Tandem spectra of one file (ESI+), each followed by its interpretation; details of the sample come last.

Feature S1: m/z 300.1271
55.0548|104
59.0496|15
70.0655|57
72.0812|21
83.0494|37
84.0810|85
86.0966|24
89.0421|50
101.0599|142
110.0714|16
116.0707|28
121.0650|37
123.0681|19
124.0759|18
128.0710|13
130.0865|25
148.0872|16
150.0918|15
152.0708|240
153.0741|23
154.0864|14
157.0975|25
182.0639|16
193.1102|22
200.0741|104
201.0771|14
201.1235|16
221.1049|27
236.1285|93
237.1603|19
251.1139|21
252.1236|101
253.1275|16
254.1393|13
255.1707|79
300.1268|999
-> Neutral losses: CH4S to 252.1236. Candidate ion formulas, none certain: C14H22NO4S+ 0.53. If right, neutral C14H21NO4S, [M+H]+. Under C14H22NO4S+: fragment formulas: 254.1393 C13H20NO4+, 252.1236 C13H18NO4+, 236.1285 C13H18NO3+, 200.0741 C9H14NO2S+, 182.0639 C9H12NOS+, 154.0864 C8H12NO2+, 152.0708 C8H10NO2+, 150.0918 C9H12NO+, 130.0865 C6H12NO2+, 128.0710 C6H10NO2+, 124.0759 C7H10NO+, 121.0650 C8H9O+, 116.0707 C5H10NO2+, 101.0599 C5H9O2+, 89.0421 C4H9S+, 86.0966 C5H12N+, 84.0810 C5H10N+, 83.0494 C5H7O+, 72.0812 C4H10N+, 70.0655 C4H8N+, 59.0496 C3H7O+, 55.0548 C4H7+. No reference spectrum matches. Eluted at 0.5 min.

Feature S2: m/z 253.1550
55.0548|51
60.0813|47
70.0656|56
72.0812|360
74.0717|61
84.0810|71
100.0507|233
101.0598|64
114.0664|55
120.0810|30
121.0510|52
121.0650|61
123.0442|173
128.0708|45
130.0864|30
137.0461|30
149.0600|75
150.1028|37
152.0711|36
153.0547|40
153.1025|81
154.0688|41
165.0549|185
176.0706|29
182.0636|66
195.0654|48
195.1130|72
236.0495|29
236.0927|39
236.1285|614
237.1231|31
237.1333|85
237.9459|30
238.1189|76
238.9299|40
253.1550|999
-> Tentatively N-(4-aminobutyl)-3-(3,4-dihydroxyphenyl)propanimidic acid, NCCCCNC(=O)CCc1ccc(O)c(O)c1 (C13H20N2O3, [M+H]+). Eluted at 0.5 min.
Fragment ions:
- 253.1550: C13H21N2O3+ precursor
- 237.1231: C12H17N2O3+ loss of CH4
- 236.1285: C13H18NO3+ loss of NH3
- 195.1130: C10H15N2O2+ loss of C3H6O
- 176.0706: C10H10NO2+ loss of C3H11NO
- 165.0549: C9H9O3+ loss of C4H12N2
- 153.1025: C8H13N2O+ loss of C5H8O2
- 153.0547: C8H9O3+ loss of C5H12N2
- 152.0711: C8H10NO2+ loss of C5H11NO
- 149.0600: C9H9O2+ loss of C4H12N2O
- 130.0864: C6H12NO2+ loss of C7H9NO
- 128.0708: C6H10NO2+ loss of C7H11NO
- 123.0442: C7H7O2+ loss of C6H14N2O
- 121.0650: C8H9O+ loss of C5H12N2O2
- 120.0810: C8H10N+ loss of C5H11NO3
- 101.0598: C5H9O2+ loss of C8H12N2O
- 84.0810: C5H10N+ loss of C8H11NO3
- 72.0812: C4H10N+ loss of C9H11NO3
- 70.0656: C4H8N+ loss of C9H13NO3
- 60.0813: C3H10N+ loss of C10H11NO3
- 55.0548: C4H7+ loss of C9H14N2O3
Possible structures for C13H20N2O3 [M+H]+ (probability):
- N-(4-aminobutyl)-3-(3,4-dihydroxyphenyl)propanimidic acid, NCCCCNC(=O)CCc1ccc(O)c(O)c1, p=0.69
- none of these, p=0.31

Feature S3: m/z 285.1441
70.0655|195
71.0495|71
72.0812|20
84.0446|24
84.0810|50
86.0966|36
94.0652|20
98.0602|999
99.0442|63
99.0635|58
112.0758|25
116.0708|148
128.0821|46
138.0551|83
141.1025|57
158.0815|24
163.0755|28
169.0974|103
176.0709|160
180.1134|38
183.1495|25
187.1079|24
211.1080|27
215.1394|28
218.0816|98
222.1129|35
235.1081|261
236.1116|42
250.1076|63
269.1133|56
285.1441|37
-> Best ion formula, uncertain: C13H21N2O5+. Eluted at 0.5 min.
Fragment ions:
- 285.1441: C13H21N2O5+ precursor
- 269.1133: C12H17N2O5+ loss of CH4
- 250.1076: C13H16NO4+ loss of H2O + NH3
- 235.1081: C12H15N2O3+ loss of CH6O2
- 218.0816: C12H12NO3+ loss of CH9NO2
- 176.0709: C10H10NO2+ loss of C3H11NO3
- 169.0974: C8H13N2O2+ loss of C5H8O3
- 141.1025: C7H13N2O+ loss of C6H8O4
- 138.0551: C7H8NO2+ loss of C6H13NO3
- 116.0708: C5H10NO2+ loss of C8H11NO3
- 99.0442: C5H7O2+ loss of C8H14N2O3
- 98.0602: C5H8NO+ loss of C8H13NO4
- 84.0810: C5H10N+
- 71.0495: C4H7O+
- 70.0655: C4H8N+

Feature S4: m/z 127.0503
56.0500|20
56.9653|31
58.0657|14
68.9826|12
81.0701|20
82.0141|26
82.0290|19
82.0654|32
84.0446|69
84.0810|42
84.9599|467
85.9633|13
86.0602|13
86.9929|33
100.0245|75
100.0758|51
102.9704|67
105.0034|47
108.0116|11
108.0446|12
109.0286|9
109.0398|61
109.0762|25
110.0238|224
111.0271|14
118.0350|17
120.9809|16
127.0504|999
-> Likely Thymine, Cc1cnc(O)nc1O (C5H6N2O2, [M+H]+). Eluted at 0.5 min.

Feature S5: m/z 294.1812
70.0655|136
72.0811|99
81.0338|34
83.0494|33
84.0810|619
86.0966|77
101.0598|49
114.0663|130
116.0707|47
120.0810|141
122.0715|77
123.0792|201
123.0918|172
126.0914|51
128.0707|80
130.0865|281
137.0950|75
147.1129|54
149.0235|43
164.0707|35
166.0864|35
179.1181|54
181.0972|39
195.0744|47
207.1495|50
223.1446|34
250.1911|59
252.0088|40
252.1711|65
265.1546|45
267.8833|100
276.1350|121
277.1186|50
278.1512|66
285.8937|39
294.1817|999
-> Ion C15H24N3O3+, likely [M+H]+ of C15H23N3O3; structure open. This scan alone may not settle the call. Eluted at 0.5 min.
Fragment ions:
- 294.1817: C15H24N3O3+ precursor
- 278.1512: C14H20N3O3+ loss of CH4
- 265.1546: C14H21N2O3+ loss of CH3N
- 252.1711: C13H22N3O2+ loss of C2H2O
- 250.1911: C14H24N3O+ loss of CO2
- 223.1446: C12H19N2O2+ loss of C3H5NO
- 207.1495: C12H19N2O+ loss of C3H5NO2
- 181.0972: C9H13N2O2+ loss of C6H11NO
- 179.1181: C10H15N2O+ loss of C5H9NO2
- 166.0864: C9H12NO2+ loss of C6H12N2O
- 164.0707: C9H10NO2+ loss of C6H14N2O
- 149.0235: C8H5O3+ loss of C7H19N3
- 147.1129: C6H15N2O2+ loss of C9H9NO
- 137.0950: C7H11N3+•
- 130.0865: C6H12NO2+ loss of C9H12N2O
- 128.0707: C6H10NO2+ loss of C9H14N2O
- 126.0914: C7H12NO+ loss of C8H12N2O2
- 123.0918: C7H11N2+ loss of C8H13NO3
- 123.0792: C6H9N3+•
- 122.0715: C6H8N3+ loss of C9H16O3
- 120.0810: C8H10N+ loss of C7H14N2O3
- 116.0707: C5H10NO2+ loss of C10H14N2O
- 114.0663: C4H8N3O+ loss of C11H16O2
- 101.0598: C5H9O2+ loss of C10H15N3O
- 86.0966: C5H12N+
- 84.0810: C5H10N+
- 83.0494: C5H7O+
- 81.0338: C5H5O+
- 72.0811: C4H10N+
- 70.0655: C4H8N+
Possible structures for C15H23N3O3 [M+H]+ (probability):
- Lysylphenylalanine, NCCCCC(N)C(=O)NC(Cc1ccccc1)C(=O)O, p=0.46
- phenylalanyllysine, NCCCCC(NC(=O)C(N)Cc1ccccc1)C(=O)O, p=0.05
- none of these, p=0.49

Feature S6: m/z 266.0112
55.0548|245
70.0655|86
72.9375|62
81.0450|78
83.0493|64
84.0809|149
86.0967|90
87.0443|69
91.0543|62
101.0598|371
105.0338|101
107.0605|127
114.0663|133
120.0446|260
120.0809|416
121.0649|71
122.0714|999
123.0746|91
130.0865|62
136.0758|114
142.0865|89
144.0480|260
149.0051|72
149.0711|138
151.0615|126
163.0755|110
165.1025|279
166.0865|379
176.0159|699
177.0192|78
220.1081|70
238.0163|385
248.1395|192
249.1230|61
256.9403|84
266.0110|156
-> Likely iron adduct ion: FeC10H12NO4+. This scan alone may not settle the call. Eluted at 0.5 min.

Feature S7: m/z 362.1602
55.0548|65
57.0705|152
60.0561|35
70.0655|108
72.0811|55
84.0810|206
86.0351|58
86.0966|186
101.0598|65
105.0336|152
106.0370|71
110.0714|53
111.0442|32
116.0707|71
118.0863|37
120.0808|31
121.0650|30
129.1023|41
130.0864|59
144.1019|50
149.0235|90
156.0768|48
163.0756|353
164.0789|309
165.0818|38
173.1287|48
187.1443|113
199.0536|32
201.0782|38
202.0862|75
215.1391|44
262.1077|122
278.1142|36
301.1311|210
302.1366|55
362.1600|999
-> Best ion formula, uncertain: C19H24NO6+. Eluted at 0.5 min.
Fragment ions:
- 362.1600: C19H24NO6+ precursor
- 301.1311: C17H19NO4+•
- 262.1077: C14H16NO4+ loss of C5H8O2
- 202.0862: C12H12NO2+ loss of C7H12O4
- 201.0782: C12H11NO2+•
- 163.0756: C10H11O2+ loss of C9H13NO4
- 149.0235: C8H5O3+
- 144.1019: C7H14NO2+
- 130.0864: C6H12NO2+
- 121.0650: C8H9O+
- 120.0808: C8H10N+
- 118.0863: C5H12NO2+
- 116.0707: C5H10NO2+
- 111.0442: C6H7O2+
- 105.0336: C7H5O+
- 101.0598: C5H9O2+
- 86.0966: C5H12N+
- 84.0810: C5H10N+
- 72.0811: C4H10N+
- 70.0655: C4H8N+
- 57.0705: C4H9+
- 55.0548: C4H7+
Possible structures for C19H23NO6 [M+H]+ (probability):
- Cc1cc2c(O)c3c(=O)ccoc3c(OCC(O)CNCC(C)C)c2o1, p=0.19
- none of these, p=0.81

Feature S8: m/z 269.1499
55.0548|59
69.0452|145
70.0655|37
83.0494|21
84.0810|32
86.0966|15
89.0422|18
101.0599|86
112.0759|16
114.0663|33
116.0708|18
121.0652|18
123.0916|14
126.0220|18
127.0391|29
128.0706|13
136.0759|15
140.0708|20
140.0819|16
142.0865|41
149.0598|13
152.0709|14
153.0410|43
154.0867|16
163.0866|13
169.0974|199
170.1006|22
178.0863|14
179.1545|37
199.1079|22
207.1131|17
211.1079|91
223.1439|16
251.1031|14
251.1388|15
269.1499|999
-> Ion C13H21N2O4+, likely [M+H]+ of C13H20N2O4; structure open. This scan alone may not settle the call. Eluted at 0.5 min.
Fragment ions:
- 269.1499: C13H21N2O4+ precursor
- 251.1388: C13H19N2O3+ loss of H2O
- 223.1439: C12H19N2O2+ loss of CH2O2
- 211.1079: C10H15N2O3+ loss of C3H6O
- 207.1131: C11H15N2O2+ loss of C2H6O2
- 199.1079: C9H15N2O3+ loss of C4H6O
- 179.1545: C11H19N2+ loss of C2H2O4
- 178.0863: C10H12NO2+ loss of C3H9NO2
- 169.0974: C8H13N2O2+ loss of C5H8O2
- 163.0866: C9H11N2O+ loss of C4H10O3
- 154.0867: C8H12NO2+ loss of C5H9NO2
- 152.0709: C8H10NO2+ loss of C5H11NO2
- 149.0598: C9H9O2+ loss of C4H12N2O2
- 142.0865: C7H12NO2+ loss of C6H9NO2
- 140.0708: C7H10NO2+ loss of C6H11NO2
- 136.0759: C8H10NO+ loss of C5H11NO3
- 128.0706: C6H10NO2+ loss of C7H11NO2
- 127.0391: C6H7O3+ loss of C7H14N2O
- 123.0916: C7H11N2+ loss of C6H10O4
- 121.0652: C8H9O+ loss of C5H12N2O3
- 116.0708: C5H10NO2+ loss of C8H11NO2
- 112.0759: C6H10NO+ loss of C7H11NO3
- 101.0599: C5H9O2+ loss of C8H12N2O2
- 86.0966: C5H12N+ loss of C8H9NO4
- 84.0810: C5H10N+ loss of C8H11NO4
- 83.0494: C5H7O+ loss of C8H14N2O3
- 70.0655: C4H8N+ loss of C9H13NO4
- 69.0452: C3H5N2+
- 55.0548: C4H7+
Possible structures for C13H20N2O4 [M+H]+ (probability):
- CC(C)C(C(=O)O)n1cc[n+](C(C(=O)[O-])C(C)C)c1, p=0.13
- none of these, p=0.87

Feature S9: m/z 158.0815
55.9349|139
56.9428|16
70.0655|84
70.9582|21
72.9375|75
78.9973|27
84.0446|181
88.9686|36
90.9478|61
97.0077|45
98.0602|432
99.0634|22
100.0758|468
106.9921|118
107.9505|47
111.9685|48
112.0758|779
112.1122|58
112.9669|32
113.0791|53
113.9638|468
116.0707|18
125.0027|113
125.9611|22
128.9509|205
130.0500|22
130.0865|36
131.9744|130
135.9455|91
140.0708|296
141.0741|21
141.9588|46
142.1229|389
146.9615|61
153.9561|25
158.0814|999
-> Ion C7H12NO3+, likely [M+H]+ of C7H11NO3; structure open. Eluted at 0.5 min.
Fragment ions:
- 158.0814: C7H12NO3+ precursor
- 140.0708: C7H10NO2+ loss of H2O
- 130.0865: C6H12NO2+ loss of CO
- 112.0758: C6H10NO+ loss of CH2O2
- 100.0758: C5H10NO+ loss of C2H2O2
- 98.0602: C5H8NO+ loss of C2H4O2
- 84.0446: C4H6NO+ loss of C3H6O2
- 70.0655: C4H8N+ loss of C3H4O3
Possible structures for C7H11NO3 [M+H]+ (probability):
- N-acetylproline, CC(=O)N1CCCC1C(=O)O, p=0.14
- none of these, p=0.86

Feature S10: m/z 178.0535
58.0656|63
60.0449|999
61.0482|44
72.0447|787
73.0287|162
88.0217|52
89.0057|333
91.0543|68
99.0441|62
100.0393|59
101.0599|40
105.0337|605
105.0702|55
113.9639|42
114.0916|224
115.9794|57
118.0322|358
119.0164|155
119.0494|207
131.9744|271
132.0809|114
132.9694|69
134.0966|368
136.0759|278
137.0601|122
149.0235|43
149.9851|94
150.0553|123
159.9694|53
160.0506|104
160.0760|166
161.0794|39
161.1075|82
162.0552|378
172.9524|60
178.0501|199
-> Ion C6H12NO3S+, likely [M+H]+ of C6H11NO3S; structure open. Eluted at 0.6 min.
Fragment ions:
- 119.0164: C4H7O2S+ loss of C2H5NO
- 118.0322: C4H8NOS+ loss of C2H4O2
- 115.9794: C3H2NO2S+ loss of C3H10O
- 114.0916: C6H12NO+ loss of O2S
- 100.0393: C4H6NO2+ loss of C2H6OS
- 99.0441: C5H7O2+ loss of CH5NOS
- 89.0057: C3H5OS+ loss of C3H7NO2
- 88.0217: C3H6NS+ loss of C3H6O3
- 73.0287: C3H5O2+ loss of C3H7NOS
- 72.0447: C3H6NO+ loss of C3H6O2S
- 60.0449: C2H6NO+ loss of C4H6O2S
- 58.0656: C3H8N+ loss of C3H4O3S
Possible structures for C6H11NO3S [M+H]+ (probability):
- 3-(acetamidomethylsulfanyl)propanoic acid, CC(=O)NCSCCC(=O)O, p=0.31
- none of these, p=0.69

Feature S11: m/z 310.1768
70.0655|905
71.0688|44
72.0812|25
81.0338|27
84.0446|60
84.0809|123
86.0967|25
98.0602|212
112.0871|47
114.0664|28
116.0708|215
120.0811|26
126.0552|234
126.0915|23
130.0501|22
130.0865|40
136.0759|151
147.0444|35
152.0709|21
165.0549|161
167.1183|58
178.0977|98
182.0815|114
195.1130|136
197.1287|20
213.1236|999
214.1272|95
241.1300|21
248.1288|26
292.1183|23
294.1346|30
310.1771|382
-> Likely Pro-Pro-Pro, O=C(O)C1CCCN1C(=O)C1CCCN1C(=O)C1CCCN1 or a close isomer (C15H23N3O4, [M+H]+). Eluted at 0.6 min.
Fragment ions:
- 310.1771: C15H24N3O4+ precursor
- 213.1236: C10H17N2O3+ loss of C5H7NO
- 195.1130: C10H15N2O2+ loss of C5H9NO2
- 182.0815: C9H12NO3+ loss of C6H12N2O
- 178.0977: C9H12N3O+ loss of C6H12O3
- 167.1183: C9H15N2O+ loss of C6H9NO3
- 165.0549: C9H9O3+ loss of C6H15N3O
- 136.0759: C8H10NO+ loss of C7H14N2O3
- 130.0865: C6H12NO2+ loss of C9H12N2O2
- 126.0552: C6H8NO2+ loss of C9H16N2O2
- 116.0708: C5H10NO2+ loss of C10H14N2O2
- 112.0871: C5H10N3+ loss of C10H14O4
- 98.0602: C5H8NO+
- 84.0809: C5H10N+
- 84.0446: C4H6NO+
- 70.0655: C4H8N+
Possible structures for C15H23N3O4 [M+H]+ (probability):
- Pro-Pro-Pro, O=C(O)C1CCCN1C(=O)C1CCCN1C(=O)C1CCCN1, p=0.76
- none of these, p=0.24

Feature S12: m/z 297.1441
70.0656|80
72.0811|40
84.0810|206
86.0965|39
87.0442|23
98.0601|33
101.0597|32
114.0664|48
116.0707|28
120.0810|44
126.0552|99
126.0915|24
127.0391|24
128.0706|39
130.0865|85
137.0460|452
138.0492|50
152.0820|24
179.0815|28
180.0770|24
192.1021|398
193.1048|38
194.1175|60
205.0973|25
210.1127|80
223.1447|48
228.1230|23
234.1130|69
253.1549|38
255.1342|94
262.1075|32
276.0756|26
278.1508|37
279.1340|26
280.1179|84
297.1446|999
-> Best ion formula, uncertain: C14H21N2O5+. Another ion of the same compound would help confirm this. Eluted at 0.6 min.
Fragment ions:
- 297.1446: C14H21N2O5+ precursor
- 280.1179: C14H18NO5+ loss of NH3
- 279.1340: C14H19N2O4+ loss of H2O
- 262.1075: C14H16NO4+ loss of H2O + NH3
- 255.1342: C12H19N2O4+ loss of C2H2O
- 253.1549: C13H21N2O3+ loss of CO2
- 234.1130: C13H16NO3+ loss of CH5NO2
- 228.1230: C11H18NO4+ loss of C3H3NO
- 223.1447: C12H19N2O2+ loss of C2H2O3
- 210.1127: C11H16NO3+ loss of C3H5NO2
- 205.0973: C11H13N2O2+ loss of C3H8O3
- 194.1175: C11H16NO2+ loss of C3H5NO3
- 192.1021: C11H14NO2+ loss of C3H7NO3
- 179.0815: C9H11N2O2+ loss of C5H10O3
- 130.0865: C6H12NO2+ loss of C8H9NO3
- 128.0706: C6H10NO2+ loss of C8H11NO3
- 127.0391: C6H7O3+ loss of C8H14N2O2
- 126.0915: C7H12NO+ loss of C7H9NO4
- 126.0552: C6H8NO2+ loss of C8H13NO3
- 120.0810: C8H10N+ loss of C6H11NO5
- 116.0707: C5H10NO2+ loss of C9H11NO3
- 101.0597: C5H9O2+ loss of C9H12N2O3
- 98.0601: C5H8NO+ loss of C9H13NO4
- 87.0442: C4H7O2+
- 86.0965: C5H12N+
- 84.0810: C5H10N+
- 72.0811: C4H10N+
- 70.0656: C4H8N+

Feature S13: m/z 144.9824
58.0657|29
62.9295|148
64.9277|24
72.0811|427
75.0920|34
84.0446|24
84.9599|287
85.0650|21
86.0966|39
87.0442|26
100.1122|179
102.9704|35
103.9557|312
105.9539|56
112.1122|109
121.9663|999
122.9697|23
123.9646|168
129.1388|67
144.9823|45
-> Reads as inorganic or metal-containing ion. Eluted at 0.6 min.

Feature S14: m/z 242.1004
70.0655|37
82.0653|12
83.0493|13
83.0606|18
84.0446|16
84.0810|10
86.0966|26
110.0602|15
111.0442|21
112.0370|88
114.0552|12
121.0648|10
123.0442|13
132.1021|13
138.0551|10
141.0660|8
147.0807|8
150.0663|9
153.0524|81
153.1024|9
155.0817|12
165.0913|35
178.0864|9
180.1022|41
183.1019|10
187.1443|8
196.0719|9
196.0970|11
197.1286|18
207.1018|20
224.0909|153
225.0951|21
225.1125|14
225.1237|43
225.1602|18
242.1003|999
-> Tentatively pantothenic acid, CC(C)(CO)C(O)C(=O)NCCC(=O)O (C9H17NO5, [M+Na]+). Eluted at 0.6 min.

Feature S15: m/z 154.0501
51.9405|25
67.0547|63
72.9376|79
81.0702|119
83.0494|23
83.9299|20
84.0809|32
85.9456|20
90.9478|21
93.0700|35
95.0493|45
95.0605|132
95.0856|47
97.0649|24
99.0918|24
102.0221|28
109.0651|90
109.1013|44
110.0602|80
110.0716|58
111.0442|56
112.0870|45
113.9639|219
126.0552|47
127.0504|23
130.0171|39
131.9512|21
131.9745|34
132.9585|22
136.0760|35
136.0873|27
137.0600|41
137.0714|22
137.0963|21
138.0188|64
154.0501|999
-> Best ion formula, uncertain: C7H8NO3+. This scan alone may not settle the call. Eluted at 0.6 min.

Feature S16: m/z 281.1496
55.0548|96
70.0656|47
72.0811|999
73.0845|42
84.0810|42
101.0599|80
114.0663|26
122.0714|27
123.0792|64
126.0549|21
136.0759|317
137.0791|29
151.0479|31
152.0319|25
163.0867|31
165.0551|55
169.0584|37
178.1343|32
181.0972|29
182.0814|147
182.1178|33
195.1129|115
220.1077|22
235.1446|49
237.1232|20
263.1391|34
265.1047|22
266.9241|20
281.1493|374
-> Likely Val-Tyr, CC(C)C(N)C(=O)NC(Cc1ccc(O)cc1)C(=O)O or a close isomer (C14H20N2O4, [M+H]+). Eluted at 0.6 min.
Fragment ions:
- 281.1493: C14H21N2O4+ precursor
- 235.1446: C13H19N2O2+ loss of CH2O2
- 195.1129: C10H15N2O2+ loss of C4H6O2
- 182.0814: C9H12NO3+ loss of C5H9NO
- 165.0551: C9H9O3+ loss of C5H12N2O
- 136.0759: C8H10NO+ loss of C6H11NO3
- 101.0599: C5H9O2+ loss of C9H12N2O2
- 84.0810: C5H10N+ loss of C9H11NO4
- 72.0811: C4H10N+
- 70.0656: C4H8N+
- 55.0548: C4H7+
Possible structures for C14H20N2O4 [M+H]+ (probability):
- Val-Tyr, CC(C)C(N)C(=O)NC(Cc1ccc(O)cc1)C(=O)O, p=0.71
- none of these, p=0.29

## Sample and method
Species: Mus musculus
Acquired on: Q Exactive
Material: feces
Method: C18 positive mode DDA Q Exactive
Data set: Maternal Infant Mouse Antibiotics
Repository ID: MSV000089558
